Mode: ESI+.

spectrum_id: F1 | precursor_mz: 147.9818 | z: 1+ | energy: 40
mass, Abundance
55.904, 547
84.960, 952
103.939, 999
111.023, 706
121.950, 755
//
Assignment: Likely inorganic or metal-containing ion. Confidence 0.65. The spectrum may be mixed. Elutes at 0.9 min.

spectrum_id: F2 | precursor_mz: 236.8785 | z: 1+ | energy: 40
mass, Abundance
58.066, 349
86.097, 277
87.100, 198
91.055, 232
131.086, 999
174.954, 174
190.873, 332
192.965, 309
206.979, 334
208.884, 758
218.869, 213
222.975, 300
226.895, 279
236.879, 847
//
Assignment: Precursor loses CO to 208.884, CH2O2 to 190.873. No confident formula. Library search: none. The spectrum may be mixed. Elutes at 0.9 min.

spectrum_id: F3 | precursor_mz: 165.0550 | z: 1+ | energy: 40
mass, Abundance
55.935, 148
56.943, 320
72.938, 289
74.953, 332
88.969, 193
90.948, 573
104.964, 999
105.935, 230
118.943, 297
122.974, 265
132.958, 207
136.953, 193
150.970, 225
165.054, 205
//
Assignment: Likely inorganic or metal-containing ion. Confidence 0.80. The spectrum may be mixed. Elutes at 0.9 min.

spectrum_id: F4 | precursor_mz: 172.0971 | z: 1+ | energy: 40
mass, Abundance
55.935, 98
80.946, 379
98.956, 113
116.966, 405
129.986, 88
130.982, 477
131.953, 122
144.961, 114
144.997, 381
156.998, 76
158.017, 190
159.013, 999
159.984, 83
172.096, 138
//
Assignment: Ion formula probably C8H14NO3+. This ion alone may not settle the call. Some main peaks are unassigned, so the spectrum may be mixed. The spectrum may be mixed. Elutes at 0.9 min.

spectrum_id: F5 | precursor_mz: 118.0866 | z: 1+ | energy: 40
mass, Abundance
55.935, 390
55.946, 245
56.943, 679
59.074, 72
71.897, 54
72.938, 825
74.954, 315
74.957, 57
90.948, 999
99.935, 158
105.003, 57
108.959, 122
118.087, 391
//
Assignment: Likely inorganic or metal-containing ion. Confidence 0.80. Elutes at 0.9 min.

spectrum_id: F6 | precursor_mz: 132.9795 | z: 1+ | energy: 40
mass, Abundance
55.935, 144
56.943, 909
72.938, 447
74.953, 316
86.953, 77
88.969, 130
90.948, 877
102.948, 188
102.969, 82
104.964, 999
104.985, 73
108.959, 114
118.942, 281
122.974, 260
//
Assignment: Likely inorganic or metal-containing ion. Confidence 0.80. The spectrum may be mixed. Elutes at 0.9 min.

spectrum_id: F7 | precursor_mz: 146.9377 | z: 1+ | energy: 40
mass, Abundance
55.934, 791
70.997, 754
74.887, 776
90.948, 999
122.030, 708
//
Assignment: Likely inorganic or metal-containing ion. Confidence 0.65. The spectrum may be mixed. Elutes at 0.9 min.

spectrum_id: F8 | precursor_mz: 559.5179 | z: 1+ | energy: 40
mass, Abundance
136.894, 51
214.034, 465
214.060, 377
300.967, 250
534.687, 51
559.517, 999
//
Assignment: Composition C34H68N2NaO2+; not identified further. This ion alone may not settle the call. Some main peaks are unassigned, so the spectrum may be mixed. Elutes at 0.9 min.

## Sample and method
Source: Triticum aestivum
Mass spectrometer: Thermo Q Exactive HF-X Orbitrap
Method: positive polarity, C18
Material: grain
Strain: Zhoumai 22
Extract: 80% methanol
This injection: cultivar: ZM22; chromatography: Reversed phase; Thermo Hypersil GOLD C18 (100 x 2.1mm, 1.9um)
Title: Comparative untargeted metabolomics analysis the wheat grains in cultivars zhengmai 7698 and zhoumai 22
